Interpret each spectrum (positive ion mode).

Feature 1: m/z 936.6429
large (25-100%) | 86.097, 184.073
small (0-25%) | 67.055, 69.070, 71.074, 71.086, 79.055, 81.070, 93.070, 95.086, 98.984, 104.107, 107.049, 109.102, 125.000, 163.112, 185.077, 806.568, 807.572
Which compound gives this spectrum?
Small ions: 104.107 C5H14NO+, 86.097 C5H12N+. No formula scored well. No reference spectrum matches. Eluted at 3.7 min.

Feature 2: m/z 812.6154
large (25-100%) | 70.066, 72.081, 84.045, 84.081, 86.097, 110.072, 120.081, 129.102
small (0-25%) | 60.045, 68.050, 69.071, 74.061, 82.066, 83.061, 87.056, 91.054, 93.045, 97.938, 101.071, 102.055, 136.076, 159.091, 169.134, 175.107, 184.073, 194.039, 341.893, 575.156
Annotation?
Small ions: 86.097 C5H12N+, 84.081 C5H10N+, 84.045 C4H6NO+, 72.081 C4H10N+, 70.066 C4H8N+. Commonly read as 84.081 (lysine or pipecolate immonium), 84.045 (glutamate or glutamine fragment), 70.066 (proline immonium), though other structures fit. No formula scored well. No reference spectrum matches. Eluted at 6.1 min.

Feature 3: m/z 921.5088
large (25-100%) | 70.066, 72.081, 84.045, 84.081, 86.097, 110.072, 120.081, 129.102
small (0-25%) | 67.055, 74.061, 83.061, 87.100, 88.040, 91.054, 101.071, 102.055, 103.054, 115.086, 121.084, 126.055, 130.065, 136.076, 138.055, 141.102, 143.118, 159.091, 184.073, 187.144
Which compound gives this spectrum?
Small ions: 120.081 C8H10N+, 86.097 C5H12N+, 84.081 C5H10N+, 72.081 C4H10N+, 70.066 C4H8N+. Commonly read as 120.081 (phenylalanine immonium), 84.081 (lysine or pipecolate immonium), 70.066 (proline immonium), though other structures fit. No formula scored well. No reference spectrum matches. Eluted at 5.9 min.

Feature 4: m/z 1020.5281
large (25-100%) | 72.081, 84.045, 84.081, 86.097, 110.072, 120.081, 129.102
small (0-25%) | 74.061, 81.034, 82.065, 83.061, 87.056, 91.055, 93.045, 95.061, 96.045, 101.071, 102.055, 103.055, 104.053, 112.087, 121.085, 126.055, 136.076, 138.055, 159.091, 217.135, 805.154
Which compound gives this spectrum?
Small ions: 120.081 C8H10N+, 110.072 C5H8N3+, 86.097 C5H12N+, 84.081 C5H10N+, 72.081 C4H10N+. Commonly read as 120.081 (phenylalanine immonium), 110.072 (histidine immonium), 86.097 (leucine or isoleucine immonium), though other structures fit. No formula scored well. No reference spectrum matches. Eluted at 6.1 min.

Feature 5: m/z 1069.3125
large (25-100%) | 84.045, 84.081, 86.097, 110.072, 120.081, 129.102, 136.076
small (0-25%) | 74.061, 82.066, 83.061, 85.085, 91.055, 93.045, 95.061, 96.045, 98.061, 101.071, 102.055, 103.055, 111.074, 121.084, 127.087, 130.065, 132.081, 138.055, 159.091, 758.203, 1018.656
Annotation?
Small ions: 120.081 C8H10N+, 110.072 C5H8N3+, 86.097 C5H12N+, 84.081 C5H10N+, 84.045 C4H6NO+. Commonly read as 120.081 (phenylalanine immonium), 110.072 (histidine immonium), 86.097 (leucine or isoleucine immonium), though other structures fit. No formula scored well. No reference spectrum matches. Eluted at 6.1 min.

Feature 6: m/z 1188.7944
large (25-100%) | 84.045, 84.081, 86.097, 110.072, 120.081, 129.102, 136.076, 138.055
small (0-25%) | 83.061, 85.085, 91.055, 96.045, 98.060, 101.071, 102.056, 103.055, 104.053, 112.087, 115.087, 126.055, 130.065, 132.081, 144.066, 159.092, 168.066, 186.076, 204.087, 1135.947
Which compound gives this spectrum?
Small ions: 120.081 C8H10N+, 110.072 C5H8N3+, 86.097 C5H12N+, 84.081 C5H10N+, 84.045 C4H6NO+. Commonly read as 120.081 (phenylalanine immonium), 110.072 (histidine immonium), 84.081 (lysine or pipecolate immonium), though other structures fit. No formula scored well. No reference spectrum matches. Eluted at 5.9 min.

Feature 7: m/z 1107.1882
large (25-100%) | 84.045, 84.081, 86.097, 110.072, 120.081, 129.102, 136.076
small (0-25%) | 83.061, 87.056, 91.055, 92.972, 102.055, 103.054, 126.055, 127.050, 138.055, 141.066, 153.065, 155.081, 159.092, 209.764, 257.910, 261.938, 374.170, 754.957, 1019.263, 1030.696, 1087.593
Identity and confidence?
Small ions: 120.081 C8H10N+, 110.072 C5H8N3+, 86.097 C5H12N+, 84.081 C5H10N+, 84.045 C4H6NO+. Commonly read as 120.081 (phenylalanine immonium), 110.072 (histidine immonium), 86.097 (leucine or isoleucine immonium), though other structures fit. No formula scored well. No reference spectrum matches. Eluted at 6.2 min.

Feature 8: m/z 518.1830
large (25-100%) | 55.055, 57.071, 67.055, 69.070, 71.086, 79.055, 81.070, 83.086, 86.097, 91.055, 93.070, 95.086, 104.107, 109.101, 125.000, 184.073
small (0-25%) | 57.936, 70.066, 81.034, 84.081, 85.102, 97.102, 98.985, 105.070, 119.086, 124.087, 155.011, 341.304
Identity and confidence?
Small ions: 95.086 C7H11+, 86.097 C5H12N+, 81.070 C6H9+, 67.055 C5H7+, 55.055 C4H7+. No formula scored well. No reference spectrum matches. Eluted at 5.7 min.

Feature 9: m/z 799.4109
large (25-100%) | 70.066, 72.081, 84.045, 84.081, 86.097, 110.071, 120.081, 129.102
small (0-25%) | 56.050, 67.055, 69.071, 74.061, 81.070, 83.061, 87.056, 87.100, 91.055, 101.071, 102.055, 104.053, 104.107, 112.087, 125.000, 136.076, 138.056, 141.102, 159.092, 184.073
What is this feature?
Small ions: 120.081 C8H10N+, 86.097 C5H12N+, 84.081 C5H10N+, 72.081 C4H10N+, 70.066 C4H8N+. Commonly read as 120.081 (phenylalanine immonium), 84.081 (lysine or pipecolate immonium), 70.066 (proline immonium), though other structures fit. No formula scored well. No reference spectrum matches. Eluted at 5.9 min.

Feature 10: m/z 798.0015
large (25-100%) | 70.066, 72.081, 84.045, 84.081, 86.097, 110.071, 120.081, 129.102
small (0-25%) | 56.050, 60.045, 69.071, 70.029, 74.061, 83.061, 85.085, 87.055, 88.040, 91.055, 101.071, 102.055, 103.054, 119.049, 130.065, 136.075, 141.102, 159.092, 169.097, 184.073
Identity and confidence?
Small ions: 86.097 C5H12N+, 84.081 C5H10N+, 84.045 C4H6NO+, 72.081 C4H10N+, 70.066 C4H8N+. Commonly read as 84.081 (lysine or pipecolate immonium), 84.045 (glutamate or glutamine fragment), 70.066 (proline immonium), though other structures fit. No formula scored well. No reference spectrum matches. Eluted at 6.1 min.

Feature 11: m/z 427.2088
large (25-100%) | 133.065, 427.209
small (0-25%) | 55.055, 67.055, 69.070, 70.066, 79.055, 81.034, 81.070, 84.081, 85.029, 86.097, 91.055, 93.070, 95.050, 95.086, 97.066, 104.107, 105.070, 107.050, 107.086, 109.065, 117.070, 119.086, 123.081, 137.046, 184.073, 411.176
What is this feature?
Small ions: 137.046 C5H5N4O+, 93.070 C7H9+, 81.070 C6H9+, 79.055 C6H7+, 67.055 C5H7+. Tentative formulas, best first: C21H27N6O4+ 0.11. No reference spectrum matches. Eluted at 2.6 min.

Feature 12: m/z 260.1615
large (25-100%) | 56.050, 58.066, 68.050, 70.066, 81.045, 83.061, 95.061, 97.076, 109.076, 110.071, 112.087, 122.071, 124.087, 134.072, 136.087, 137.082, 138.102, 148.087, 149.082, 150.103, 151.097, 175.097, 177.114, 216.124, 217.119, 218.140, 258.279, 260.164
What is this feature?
Small ions: 112.087 C5H10N3+, 110.071 C5H8N3+, 109.076 C6H9N2+, 97.076 C5H9N2+, 56.050 C3H6N+. Commonly read as 110.071 (histidine immonium), though other structures fit. Tentative formulas, best first: C12H18N7+ 0.10. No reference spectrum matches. Eluted at 5.0 min.

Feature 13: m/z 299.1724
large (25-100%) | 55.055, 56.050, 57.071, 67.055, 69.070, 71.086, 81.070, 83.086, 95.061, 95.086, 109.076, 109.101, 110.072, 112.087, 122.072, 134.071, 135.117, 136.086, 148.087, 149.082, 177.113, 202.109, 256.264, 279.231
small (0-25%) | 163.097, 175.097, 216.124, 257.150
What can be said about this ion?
Small ions: 95.086 C7H11+, 81.070 C6H9+, 67.055 C5H7+, 57.071 C4H9+, 56.050 C3H6N+. Tentative formulas, best first: C14H19N8+ 0.09. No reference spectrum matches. Eluted at 5.0 min.

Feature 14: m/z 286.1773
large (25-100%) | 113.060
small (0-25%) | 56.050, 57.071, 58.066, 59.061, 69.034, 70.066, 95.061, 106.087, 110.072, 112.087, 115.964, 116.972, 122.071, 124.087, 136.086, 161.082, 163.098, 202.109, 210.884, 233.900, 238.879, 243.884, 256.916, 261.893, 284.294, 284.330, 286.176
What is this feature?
C13H24N3O4+; most likely C13H23N3O4 as [M+H]+. No structure assigned. Eluted at 5.4 min.

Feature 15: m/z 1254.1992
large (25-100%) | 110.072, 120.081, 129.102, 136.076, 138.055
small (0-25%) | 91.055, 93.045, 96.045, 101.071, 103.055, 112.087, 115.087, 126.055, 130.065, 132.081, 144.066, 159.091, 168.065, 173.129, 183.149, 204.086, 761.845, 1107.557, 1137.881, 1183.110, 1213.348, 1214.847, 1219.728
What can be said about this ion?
Small ions: 120.081 C8H10N+, 110.072 C5H8N3+, 103.055 C8H7+, 96.045 C5H6NO+, 91.055 C7H7+. Commonly read as 120.081 (phenylalanine immonium), 110.072 (histidine immonium), 91.055 (benzyl or tropylium), though other structures fit. No formula scored well. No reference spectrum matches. Eluted at 6.1 min.

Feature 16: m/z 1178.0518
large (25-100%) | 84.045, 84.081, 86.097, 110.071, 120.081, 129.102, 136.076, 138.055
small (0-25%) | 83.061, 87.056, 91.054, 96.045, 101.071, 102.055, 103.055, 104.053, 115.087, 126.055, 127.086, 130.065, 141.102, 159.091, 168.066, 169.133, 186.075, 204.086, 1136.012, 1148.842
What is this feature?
Small ions: 120.081 C8H10N+, 110.071 C5H8N3+, 86.097 C5H12N+, 84.081 C5H10N+, 84.045 C4H6NO+. Commonly read as 120.081 (phenylalanine immonium), 110.071 (histidine immonium), 86.097 (leucine or isoleucine immonium), though other structures fit. No formula scored well. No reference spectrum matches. Eluted at 6.0 min.

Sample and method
Organism or sample type: Mus musculus
Mass spectrometer: Q Exactive
Extract: methanol-water (1:1)
Material: heart slices
Latitude and longitude as deposited: 35.19 N, 97.44 W
Method: C8 column, positive mode, Q Exactive
Title: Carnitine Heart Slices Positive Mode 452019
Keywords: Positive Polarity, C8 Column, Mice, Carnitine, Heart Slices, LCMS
